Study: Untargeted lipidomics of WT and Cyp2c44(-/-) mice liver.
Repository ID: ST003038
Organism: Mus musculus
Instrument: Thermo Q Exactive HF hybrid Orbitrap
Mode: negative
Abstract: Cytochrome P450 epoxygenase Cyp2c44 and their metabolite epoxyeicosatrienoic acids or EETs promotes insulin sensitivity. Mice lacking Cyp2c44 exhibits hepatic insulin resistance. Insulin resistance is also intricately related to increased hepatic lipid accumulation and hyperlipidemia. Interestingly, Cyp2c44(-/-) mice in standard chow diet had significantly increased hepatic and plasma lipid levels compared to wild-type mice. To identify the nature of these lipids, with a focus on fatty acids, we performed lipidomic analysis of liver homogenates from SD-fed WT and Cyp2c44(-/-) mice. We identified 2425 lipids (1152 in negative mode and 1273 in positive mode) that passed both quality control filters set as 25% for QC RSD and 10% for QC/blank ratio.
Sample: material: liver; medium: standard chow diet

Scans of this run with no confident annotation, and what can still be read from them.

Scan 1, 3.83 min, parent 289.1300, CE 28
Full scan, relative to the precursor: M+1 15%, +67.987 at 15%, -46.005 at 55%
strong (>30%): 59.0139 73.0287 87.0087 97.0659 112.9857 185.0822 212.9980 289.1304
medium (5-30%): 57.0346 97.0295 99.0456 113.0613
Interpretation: Best ion formula, uncertain: C13H21O7-. A better scan would help confirm this. Confidence 0.71.
Peak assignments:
- 57.0346: C3H5O-
- 59.0139: C2H3O2-
- 73.0287: C3H5O2-
- 87.0087: C3H3O3-
- 97.0295: C5H5O2-
- 97.0659: C6H9O-
- 99.0456: C5H7O2-
- 113.0613: C6H9O2-
- 185.0822: C9H13O4-
- 289.1304: C13H21O7- precursor

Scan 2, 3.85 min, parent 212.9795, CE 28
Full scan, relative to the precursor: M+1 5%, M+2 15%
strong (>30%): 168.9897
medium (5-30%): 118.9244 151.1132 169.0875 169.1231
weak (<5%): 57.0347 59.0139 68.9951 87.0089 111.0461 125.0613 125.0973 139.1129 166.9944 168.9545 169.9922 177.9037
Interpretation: Likely PFBA, O=C(O)C(F)(F)C(F)(F)C(F)(F)F or a close isomer (C4HF7O2, [M-H]-). Confidence 0.85.
Peak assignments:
- 168.9897: C3F7- (loss of CO2)
Structure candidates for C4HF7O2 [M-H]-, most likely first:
- 0.49 PFBA, O=C(O)C(F)(F)C(F)(F)C(F)(F)F
- 0.51 not listed

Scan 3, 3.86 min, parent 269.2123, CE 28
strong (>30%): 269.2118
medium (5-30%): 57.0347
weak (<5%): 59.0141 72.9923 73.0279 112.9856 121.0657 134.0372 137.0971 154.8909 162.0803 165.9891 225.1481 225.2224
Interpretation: Best ion formula, uncertain: C16H29O3-. Confidence 0.80. The spectrum may be mixed.
Peak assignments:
- 57.0347: C3H5O-
- 59.0141: C2H3O2-
- 72.9923: C2HO3-
- 121.0657: C8H9O-
- 137.0971: C9H13O-
- 225.2224: C15H29O- (loss of CO2)
- 269.2118: C16H29O3- precursor

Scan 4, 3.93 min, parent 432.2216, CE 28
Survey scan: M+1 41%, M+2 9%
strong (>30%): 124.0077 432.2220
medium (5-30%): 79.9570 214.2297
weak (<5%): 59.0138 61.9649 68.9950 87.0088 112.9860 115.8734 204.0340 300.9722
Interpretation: Ranked ion formulas (unconfirmed): C24H34NO4S- (score 0.90, explains 73%). The first would be C24H35NO4S as [M-H]-.

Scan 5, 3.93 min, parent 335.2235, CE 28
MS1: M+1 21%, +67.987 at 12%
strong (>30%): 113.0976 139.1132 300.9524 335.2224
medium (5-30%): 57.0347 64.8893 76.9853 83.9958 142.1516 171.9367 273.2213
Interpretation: Ion formula C20H31O4-; adduct and structure open. A better scan would help confirm this. Confidence 0.96.
Peak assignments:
- 57.0347: C3H5O-
- 113.0976: C7H13O-
- 139.1132: C9H15O-
- 335.2224: C20H31O4- precursor

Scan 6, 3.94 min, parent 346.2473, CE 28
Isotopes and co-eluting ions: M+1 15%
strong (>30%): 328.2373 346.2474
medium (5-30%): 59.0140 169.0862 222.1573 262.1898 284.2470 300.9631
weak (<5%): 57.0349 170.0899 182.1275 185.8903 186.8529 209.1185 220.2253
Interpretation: Neutral losses: H2O to 328.2373. Small ions: 59.0140 C2H3O2-, 57.0349 C3H5O-.

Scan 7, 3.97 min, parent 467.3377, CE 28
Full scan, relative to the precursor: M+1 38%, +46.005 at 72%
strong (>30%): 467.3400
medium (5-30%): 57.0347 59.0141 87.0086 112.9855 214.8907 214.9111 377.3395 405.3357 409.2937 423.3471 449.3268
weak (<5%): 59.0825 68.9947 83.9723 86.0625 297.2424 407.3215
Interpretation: Best ion formula, uncertain: C27H47O6-. A better scan would help confirm this.

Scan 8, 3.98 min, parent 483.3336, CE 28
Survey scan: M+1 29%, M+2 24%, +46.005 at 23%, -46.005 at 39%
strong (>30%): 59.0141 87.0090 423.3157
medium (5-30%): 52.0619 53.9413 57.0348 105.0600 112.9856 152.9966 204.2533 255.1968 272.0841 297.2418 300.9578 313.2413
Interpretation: Best ion formula, uncertain: C27H47O7-.

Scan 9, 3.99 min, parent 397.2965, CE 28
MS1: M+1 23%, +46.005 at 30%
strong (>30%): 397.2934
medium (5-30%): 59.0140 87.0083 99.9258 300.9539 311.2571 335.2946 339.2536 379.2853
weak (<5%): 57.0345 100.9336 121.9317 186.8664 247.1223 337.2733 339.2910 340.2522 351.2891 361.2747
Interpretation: Ranked ion formulas (unconfirmed): C23H41O5- (score 0.96, explains 46%). If C23H41O5-: assigned ions: 379.2853 C23H39O4-, 361.2747 C23H37O3-, 339.2910 C21H39O3-, 339.2536 C20H35O4-, 87.0083 C3H3O3-, 59.0140 C2H3O2-, 57.0345 C3H5O-. Neutral losses: H2O to 379.2853, 2 H2O to 361.2747.

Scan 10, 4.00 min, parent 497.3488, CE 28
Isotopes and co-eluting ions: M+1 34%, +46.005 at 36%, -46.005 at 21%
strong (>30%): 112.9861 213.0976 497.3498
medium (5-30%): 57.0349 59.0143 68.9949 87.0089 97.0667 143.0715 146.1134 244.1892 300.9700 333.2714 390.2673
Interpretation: Best ion formula, uncertain: C28H49O7-. A better scan would help confirm this. Confidence 0.77.
Peak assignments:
- 57.0349: C3H5O-
- 59.0143: C2H3O2-
- 87.0089: C3H3O3-
- 97.0667: C6H9O-
- 143.0715: C7H11O3-
- 213.0976: C7H17O7-
- 497.3498: C28H49O7- precursor

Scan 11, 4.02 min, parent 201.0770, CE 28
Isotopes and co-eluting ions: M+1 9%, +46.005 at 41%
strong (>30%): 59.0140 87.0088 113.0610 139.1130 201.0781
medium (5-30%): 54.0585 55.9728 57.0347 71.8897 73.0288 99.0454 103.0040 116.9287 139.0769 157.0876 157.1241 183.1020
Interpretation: Best ion formula, uncertain: C9H13O5-. A better scan would help confirm this. Confidence 0.83.
Peak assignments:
- 57.0347: C3H5O-
- 59.0140: C2H3O2-
- 73.0288: C3H5O2-
- 87.0088: C3H3O3-
- 99.0454: C5H7O2-
- 103.0040: C3H3O4- (loss of C6H10O)
- 113.0610: C6H9O2- (loss of C3H4O3)
- 139.0769: C8H11O2- (loss of CH2O3)
- 157.0876: C8H13O3- (loss of CO2)
- 201.0781: C9H13O5- precursor

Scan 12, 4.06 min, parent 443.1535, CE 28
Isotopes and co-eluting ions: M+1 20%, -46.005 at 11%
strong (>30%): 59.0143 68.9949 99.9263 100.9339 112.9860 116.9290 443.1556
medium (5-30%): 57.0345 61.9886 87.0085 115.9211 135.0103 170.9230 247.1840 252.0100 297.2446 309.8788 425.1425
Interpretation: Best ion formula, uncertain: C18H26F3O9-. This ion alone may not settle the call.

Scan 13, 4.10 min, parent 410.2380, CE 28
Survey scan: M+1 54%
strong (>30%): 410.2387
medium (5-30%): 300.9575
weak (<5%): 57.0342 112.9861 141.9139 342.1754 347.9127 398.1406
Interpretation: Ion formula C22H36NO4S-; adduct and structure open. A better scan would help confirm this.

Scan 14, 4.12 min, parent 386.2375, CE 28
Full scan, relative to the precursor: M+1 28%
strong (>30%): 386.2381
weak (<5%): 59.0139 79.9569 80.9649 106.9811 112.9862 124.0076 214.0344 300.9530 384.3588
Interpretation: A weak lead: FA 18:2 amide of taurine, C20H37NO4S, [M-H]-. Confidence 0.56.
Peak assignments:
- 59.0139: C2H3O2-
- 80.9649: HO3S-
- 106.9811: C2H3O3S-
- 124.0076: C2H6NO3S-
- 386.2381: C20H36NO4S- precursor

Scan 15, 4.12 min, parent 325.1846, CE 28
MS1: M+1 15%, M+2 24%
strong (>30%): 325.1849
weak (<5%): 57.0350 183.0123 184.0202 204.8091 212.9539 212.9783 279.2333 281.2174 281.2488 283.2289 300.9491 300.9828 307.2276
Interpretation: Best ion formula, uncertain: C18H29O3S-. A better scan would help confirm this.

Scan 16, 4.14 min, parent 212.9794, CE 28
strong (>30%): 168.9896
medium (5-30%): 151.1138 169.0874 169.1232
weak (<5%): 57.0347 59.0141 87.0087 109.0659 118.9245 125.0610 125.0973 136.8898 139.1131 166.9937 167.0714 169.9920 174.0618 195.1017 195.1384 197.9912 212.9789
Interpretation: Likely PFBA, O=C(O)C(F)(F)C(F)(F)C(F)(F)F or a close isomer (C4HF7O2, [M-H]-). Confidence 0.85. The spectrum may be mixed.
Peak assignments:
- 168.9896: C3F7- (loss of CO2)
- 212.9789: C4F7O2- precursor
Structure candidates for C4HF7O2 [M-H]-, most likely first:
- 0.49 PFBA, O=C(O)C(F)(F)C(F)(F)C(F)(F)F
- 0.51 not listed

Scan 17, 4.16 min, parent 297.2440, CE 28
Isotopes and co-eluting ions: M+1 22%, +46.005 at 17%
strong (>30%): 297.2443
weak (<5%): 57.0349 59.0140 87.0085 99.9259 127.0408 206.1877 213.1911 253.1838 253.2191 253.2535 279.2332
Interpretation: Ion formula C18H33O3-; adduct and structure open.

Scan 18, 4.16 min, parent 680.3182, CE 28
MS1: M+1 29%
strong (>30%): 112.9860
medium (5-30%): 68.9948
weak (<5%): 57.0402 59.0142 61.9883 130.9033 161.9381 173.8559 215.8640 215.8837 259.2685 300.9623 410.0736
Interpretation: Best ion formula, uncertain: C32H52NNaO11P-. This ion alone may not settle the call. Confidence 0.63.
Peak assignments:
- 112.9860: C2H2NaO4-

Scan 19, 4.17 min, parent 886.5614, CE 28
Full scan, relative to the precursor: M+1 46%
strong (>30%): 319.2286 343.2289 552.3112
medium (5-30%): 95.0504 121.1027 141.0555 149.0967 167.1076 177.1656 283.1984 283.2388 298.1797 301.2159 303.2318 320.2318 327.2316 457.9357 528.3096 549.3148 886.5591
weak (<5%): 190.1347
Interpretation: C50H81NO10P-; most likely C50H82NO10P as [M-H]-. No structure assigned. Confidence 0.75.
Peak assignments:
- 95.0504: C6H7O-
- 121.1027: C9H13-
- 141.0555: C7H9O3-
- 149.0967: C10H13O-
- 167.1076: C10H15O2-
- 177.1656: C13H21-
- 298.1797: C12H29NO5P-
- 319.2286: C20H31O3-
- 327.2316: C15H36O5P-
- 343.2289: C22H31O3-
- 528.3096: C27H47NO7P-
- 549.3148: C34H46O4P-
- 552.3112: C29H47NO7P-
- 886.5591: C50H81NO10P- precursor
